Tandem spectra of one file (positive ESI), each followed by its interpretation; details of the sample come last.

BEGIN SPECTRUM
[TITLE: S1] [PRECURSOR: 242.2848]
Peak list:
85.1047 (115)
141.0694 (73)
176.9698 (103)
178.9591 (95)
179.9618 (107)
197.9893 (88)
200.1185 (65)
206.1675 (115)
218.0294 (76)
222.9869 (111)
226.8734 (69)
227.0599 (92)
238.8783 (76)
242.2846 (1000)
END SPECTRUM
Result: Ion formula probably C16H36N+. This scan alone may not settle the call. Observed at 12.6 min.

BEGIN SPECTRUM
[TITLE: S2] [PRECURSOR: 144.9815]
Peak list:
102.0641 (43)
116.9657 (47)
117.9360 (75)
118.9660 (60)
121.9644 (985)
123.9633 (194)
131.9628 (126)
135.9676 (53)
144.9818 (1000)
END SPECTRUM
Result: Likely inorganic or metal-containing ion. Observed at 12.6 min.

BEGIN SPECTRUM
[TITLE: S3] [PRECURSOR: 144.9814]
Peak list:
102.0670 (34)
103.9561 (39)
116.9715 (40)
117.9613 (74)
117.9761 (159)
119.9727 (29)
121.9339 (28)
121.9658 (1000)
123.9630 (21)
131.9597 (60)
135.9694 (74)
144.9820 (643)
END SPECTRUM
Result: Ion formula probably C2H7ClO3P+. This scan alone may not settle the call. Much of the strong signal is not assigned to this ion. Observed at 12.7 min.

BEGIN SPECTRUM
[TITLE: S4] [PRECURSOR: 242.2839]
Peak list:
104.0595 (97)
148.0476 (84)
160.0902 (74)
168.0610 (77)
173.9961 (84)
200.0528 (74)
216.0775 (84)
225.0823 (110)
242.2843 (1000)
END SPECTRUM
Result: Ion formula probably C16H36N+. Observed at 12.7 min.

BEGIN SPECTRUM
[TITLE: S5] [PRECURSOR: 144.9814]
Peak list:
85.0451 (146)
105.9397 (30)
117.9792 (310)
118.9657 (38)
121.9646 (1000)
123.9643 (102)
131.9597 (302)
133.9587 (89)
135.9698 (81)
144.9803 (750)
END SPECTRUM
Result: Likely inorganic or metal-containing ion. Observed at 12.7 min.

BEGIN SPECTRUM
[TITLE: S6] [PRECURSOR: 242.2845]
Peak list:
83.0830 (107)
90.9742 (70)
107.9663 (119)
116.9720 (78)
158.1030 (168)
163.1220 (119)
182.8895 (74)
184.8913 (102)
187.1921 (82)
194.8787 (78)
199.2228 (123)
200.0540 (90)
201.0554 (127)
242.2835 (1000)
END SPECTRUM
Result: Ion formula probably C16H36N+. Observed at 12.7 min.

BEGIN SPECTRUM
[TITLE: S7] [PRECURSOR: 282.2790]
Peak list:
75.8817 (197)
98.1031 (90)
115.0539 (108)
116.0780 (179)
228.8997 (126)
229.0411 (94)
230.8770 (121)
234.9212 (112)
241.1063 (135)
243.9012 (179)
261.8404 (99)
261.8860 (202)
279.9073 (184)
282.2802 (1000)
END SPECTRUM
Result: Ion formula probably C18H36NO+. This scan alone may not settle the call. Observed at 12.8 min.

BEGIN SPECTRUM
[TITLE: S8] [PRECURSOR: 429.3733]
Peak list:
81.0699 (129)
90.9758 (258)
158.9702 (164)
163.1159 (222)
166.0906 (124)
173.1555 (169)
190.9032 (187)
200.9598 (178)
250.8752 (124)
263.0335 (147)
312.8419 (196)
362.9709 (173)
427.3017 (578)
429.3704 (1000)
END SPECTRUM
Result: Ion formula C29H49O2+; adduct and structure open. This scan alone may not settle the call. Much of the strong signal is not assigned to this ion. Observed at 12.8 min.

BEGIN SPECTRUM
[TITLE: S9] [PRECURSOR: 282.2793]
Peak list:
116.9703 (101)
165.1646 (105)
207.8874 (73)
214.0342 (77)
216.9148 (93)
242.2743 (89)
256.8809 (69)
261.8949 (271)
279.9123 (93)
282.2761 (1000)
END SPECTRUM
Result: Ion formula probably C18H36NO+. This scan alone may not settle the call. Observed at 12.9 min.

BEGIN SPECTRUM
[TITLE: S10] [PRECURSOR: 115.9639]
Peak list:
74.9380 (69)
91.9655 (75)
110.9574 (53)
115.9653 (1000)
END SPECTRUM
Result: Likely inorganic or metal-containing ion. Observed at 13.0 min.

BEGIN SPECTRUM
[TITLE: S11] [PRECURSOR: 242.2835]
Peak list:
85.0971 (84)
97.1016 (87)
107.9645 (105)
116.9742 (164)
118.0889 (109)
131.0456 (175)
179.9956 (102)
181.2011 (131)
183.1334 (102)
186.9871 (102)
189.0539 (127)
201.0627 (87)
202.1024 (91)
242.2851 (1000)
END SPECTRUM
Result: Ion formula probably C16H36N+. This scan alone may not settle the call. Observed at 13.0 min.

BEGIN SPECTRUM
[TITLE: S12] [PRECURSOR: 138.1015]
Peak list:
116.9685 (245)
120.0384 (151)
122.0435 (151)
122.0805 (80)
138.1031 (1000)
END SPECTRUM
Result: Ion formula probably C7H12N3+. This scan alone may not settle the call. Observed at 13.1 min.

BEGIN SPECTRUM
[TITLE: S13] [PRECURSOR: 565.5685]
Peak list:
169.0652 (12)
281.2947 (115) C18H37N2+
282.2794 (503) C18H36NO+
283.2790 (87)
299.3074 (148) C18H39N2O+
300.3096 (42)
309.3250 (90) C20H41N2+
310.3112 (547) C20H40NO+
311.3152 (139)
327.3378 (131) C20H43N2O+
328.3386 (29)
396.7957 (24)
523.0237 (15)
565.5667 (1000) C36H73N2O2+ (precursor)
END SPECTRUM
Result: [M+H]+ of C36H72N2O2; probably N-[2-(hexadecanoylamino)ethyl]octadecanamide, CCCCCCCCCCCCCCCCCC(=O)NCCNC(=O)CCCCCCCCCCCCCCC or a near isomer. Observed at 13.1 min.
Candidates for C36H72N2O2 [M+H]+, with the chance of each: N-[2-(hexadecanoylamino)ethyl]octadecanamide, CCCCCCCCCCCCCCCCCC(=O)NCCNC(=O)CCCCCCCCCCCCCCC (72%); other (28%)

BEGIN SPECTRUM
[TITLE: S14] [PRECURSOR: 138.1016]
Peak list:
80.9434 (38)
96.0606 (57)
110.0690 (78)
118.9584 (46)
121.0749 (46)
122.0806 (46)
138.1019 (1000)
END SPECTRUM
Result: Likely formula C7H11N3 ([M+H]+, ion C7H12N3+). Observed at 13.1 min.

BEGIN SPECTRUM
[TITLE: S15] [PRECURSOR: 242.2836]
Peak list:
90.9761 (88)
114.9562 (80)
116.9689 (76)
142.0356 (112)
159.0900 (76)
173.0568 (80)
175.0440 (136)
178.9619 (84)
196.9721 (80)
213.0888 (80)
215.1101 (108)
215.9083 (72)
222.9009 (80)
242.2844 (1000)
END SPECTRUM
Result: Ion formula probably C16H36N+. Observed at 13.1 min.

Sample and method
Sample origin: Citrus sinensis
MS platform: maXis 4G
Preparation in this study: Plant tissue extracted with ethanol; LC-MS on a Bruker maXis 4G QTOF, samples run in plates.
Strain: Valencia
Genotype: rootstock: Swingle
Material: Leaf
Health: Sick
Hlb disease rating: 5
Study: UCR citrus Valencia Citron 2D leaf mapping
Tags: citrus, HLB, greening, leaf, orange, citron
